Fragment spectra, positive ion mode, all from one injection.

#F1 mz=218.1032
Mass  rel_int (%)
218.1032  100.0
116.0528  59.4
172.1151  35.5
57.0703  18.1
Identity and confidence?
Likely formula C10H19NS2 ([M+H]+, ion C10H20NS2+). This scan alone may not settle the call. Estimated probability 0.71. Eluted at 566 s.
Annotated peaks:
  218.1032 = C10H20NS2+ (precursor)
  172.1151 = C9H18NS+ (loss of CH2S)
  116.0528 = C5H10NS+ (loss of C5H10S)
  57.0703 = C4H9+ (loss of C6H11NS2)

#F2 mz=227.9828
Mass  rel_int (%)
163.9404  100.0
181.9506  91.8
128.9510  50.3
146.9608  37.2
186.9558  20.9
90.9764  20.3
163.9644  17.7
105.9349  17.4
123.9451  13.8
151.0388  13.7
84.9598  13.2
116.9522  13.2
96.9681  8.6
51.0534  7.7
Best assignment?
Reads as inorganic or metal-containing ion. Estimated probability 0.80. Eluted at 398 s.

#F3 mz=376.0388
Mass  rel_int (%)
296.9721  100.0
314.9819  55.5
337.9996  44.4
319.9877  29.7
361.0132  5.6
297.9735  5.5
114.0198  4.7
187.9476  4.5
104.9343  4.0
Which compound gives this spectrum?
Reads as inorganic or metal-containing ion. Estimated probability 0.80. Eluted at 331 s.

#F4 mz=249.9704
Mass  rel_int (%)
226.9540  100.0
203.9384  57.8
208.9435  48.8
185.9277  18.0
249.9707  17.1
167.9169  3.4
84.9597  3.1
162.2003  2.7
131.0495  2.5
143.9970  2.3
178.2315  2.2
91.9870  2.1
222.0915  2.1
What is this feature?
Reads as inorganic or metal-containing ion. Estimated probability 0.80. Eluted at 216 s.

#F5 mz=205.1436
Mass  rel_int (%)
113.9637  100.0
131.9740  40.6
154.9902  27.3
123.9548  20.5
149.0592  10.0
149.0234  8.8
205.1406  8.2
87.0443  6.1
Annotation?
Reads as inorganic or metal-containing ion. Estimated probability 0.80. Eluted at 315 s.

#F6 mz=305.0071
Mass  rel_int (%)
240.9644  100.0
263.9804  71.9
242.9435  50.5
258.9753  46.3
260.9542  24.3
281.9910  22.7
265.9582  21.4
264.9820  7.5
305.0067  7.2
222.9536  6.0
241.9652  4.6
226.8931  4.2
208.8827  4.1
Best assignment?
Reads as inorganic or metal-containing ion. Estimated probability 0.80. Eluted at 230 s.

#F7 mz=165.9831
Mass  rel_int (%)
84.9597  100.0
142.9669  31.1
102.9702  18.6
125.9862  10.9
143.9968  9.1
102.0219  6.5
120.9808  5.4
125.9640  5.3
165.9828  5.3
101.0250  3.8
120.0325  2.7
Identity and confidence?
Reads as inorganic or metal-containing ion. Estimated probability 0.80. Eluted at 265 s.

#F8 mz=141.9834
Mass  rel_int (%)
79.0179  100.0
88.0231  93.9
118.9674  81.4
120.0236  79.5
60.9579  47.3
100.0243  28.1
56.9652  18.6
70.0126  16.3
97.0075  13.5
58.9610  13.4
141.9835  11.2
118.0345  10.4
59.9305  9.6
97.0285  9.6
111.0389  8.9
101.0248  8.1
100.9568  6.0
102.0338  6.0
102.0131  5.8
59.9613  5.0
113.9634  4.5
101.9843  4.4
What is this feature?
Unassigned. Eluted at 215 s.

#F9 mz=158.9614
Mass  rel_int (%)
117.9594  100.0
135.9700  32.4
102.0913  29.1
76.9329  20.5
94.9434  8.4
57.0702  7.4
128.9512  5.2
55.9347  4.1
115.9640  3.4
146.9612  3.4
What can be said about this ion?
Reads as inorganic or metal-containing ion. Estimated probability 0.80. Eluted at 371 s.

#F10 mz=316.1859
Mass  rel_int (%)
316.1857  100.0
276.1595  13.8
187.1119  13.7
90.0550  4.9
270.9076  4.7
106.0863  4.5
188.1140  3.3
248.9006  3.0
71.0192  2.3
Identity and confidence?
No annotation. Eluted at 413 s.

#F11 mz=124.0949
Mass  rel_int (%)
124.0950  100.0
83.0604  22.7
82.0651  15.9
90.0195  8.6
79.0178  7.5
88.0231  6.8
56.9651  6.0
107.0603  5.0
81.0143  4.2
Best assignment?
Not annotated. Eluted at 448 s.

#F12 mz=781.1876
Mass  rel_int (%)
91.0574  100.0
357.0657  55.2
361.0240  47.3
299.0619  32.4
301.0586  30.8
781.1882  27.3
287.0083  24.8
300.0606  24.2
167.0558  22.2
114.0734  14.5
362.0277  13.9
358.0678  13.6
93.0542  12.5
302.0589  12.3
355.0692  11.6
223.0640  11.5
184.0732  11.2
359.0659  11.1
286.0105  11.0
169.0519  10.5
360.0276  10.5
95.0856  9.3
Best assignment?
Unknown. Eluted at 668 s.

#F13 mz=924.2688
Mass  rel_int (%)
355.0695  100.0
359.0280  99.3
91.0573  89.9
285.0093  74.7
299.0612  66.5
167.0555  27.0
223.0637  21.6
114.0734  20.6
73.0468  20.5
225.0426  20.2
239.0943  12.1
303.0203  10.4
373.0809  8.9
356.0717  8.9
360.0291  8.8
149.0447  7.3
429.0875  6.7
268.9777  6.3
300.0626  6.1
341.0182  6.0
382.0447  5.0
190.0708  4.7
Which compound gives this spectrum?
Reads as siloxane background ion. Estimated probability 0.95. Eluted at 618 s.

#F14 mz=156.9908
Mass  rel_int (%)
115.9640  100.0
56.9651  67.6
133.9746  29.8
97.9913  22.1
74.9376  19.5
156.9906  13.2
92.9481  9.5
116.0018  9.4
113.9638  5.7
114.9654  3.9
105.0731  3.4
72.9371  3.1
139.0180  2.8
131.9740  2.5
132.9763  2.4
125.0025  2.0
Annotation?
Reads as inorganic or metal-containing ion. Estimated probability 0.80. Eluted at 272 s.

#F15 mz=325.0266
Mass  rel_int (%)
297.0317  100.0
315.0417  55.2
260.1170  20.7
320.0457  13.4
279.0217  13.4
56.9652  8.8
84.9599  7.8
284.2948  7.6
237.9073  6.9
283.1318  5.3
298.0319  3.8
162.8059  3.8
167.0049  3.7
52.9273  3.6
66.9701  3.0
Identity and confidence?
Precursor loses CO to 297.0317, CH2O2 to 279.0217. Eluted at 331 s.

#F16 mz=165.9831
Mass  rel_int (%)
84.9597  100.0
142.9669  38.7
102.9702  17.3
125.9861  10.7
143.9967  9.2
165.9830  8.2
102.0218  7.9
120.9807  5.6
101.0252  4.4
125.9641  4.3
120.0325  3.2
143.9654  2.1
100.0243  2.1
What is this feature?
Reads as inorganic or metal-containing ion. Estimated probability 0.80. Eluted at 310 s.

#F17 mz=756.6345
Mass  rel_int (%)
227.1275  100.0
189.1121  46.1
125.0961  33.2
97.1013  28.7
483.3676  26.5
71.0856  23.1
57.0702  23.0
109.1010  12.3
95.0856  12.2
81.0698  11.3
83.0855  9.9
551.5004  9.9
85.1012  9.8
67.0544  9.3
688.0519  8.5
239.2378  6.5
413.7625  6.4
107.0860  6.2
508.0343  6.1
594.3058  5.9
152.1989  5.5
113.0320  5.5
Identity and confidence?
Likely formula C44H82O8 ([M+NH4]+, ion C44H86NO8+). Estimated probability 0.97. Eluted at 549 s.
Annotated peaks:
  483.3676 = C28H51O6+
  239.2378 = C16H31O+
  227.1275 = C12H19O4+
  189.1121 = C9H17O4+
  125.0961 = C8H13O+
  109.1010 = C8H13+
  107.0860 = C8H11+
  97.1013 = C7H13+
  95.0856 = C7H11+
  85.1012 = C6H13+
  83.0855 = C6H11+
  81.0698 = C6H9+
  71.0856 = C5H11+
  67.0544 = C5H7+
  57.0702 = C4H9+
Ranked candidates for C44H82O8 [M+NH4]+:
  CCCCCCCCCCCCCCCC(=O)OCC(COC(=O)CCCCCCCCCCCCCCC)OC(=O)CC(C)CCC(C)C(=O)O: 5%
  something else: 95%

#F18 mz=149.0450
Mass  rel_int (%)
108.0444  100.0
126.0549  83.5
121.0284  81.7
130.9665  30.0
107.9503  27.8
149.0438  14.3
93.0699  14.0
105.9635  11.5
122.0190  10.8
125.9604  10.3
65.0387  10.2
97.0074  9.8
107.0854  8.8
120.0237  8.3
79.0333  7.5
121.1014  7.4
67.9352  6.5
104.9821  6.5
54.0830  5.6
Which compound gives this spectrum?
Not annotated. Eluted at 232 s.

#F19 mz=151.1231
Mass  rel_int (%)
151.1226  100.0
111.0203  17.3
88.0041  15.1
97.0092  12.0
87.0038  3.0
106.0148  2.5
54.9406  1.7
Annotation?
Ion formula probably C9H15N2+. This scan alone may not settle the call. Eluted at 550 s.

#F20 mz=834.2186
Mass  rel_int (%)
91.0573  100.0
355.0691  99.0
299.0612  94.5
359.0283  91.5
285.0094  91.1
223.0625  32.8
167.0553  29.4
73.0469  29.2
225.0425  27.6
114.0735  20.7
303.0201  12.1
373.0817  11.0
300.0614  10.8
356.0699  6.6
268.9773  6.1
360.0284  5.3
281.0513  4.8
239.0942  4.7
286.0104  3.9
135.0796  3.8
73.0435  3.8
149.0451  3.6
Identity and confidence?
Reads as siloxane background ion. Estimated probability 0.95. Eluted at 702 s.

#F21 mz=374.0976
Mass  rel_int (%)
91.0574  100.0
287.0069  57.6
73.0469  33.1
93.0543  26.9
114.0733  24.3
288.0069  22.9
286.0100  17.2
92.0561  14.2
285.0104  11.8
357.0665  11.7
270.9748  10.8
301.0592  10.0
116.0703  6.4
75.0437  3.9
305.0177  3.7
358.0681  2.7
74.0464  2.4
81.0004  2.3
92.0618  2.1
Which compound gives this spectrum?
Not annotated. Eluted at 528 s.

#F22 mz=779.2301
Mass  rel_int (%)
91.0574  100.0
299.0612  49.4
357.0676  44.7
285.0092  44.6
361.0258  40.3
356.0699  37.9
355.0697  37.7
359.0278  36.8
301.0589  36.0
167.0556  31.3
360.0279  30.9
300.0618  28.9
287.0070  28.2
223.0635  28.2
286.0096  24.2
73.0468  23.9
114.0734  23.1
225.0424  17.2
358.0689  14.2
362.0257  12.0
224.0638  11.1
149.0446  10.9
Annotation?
Unknown. Eluted at 668 s.

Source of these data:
Acquired on: Q Exactive
Method: LC-MS/MS, Q Exactive, DDA
Run type: blank
Data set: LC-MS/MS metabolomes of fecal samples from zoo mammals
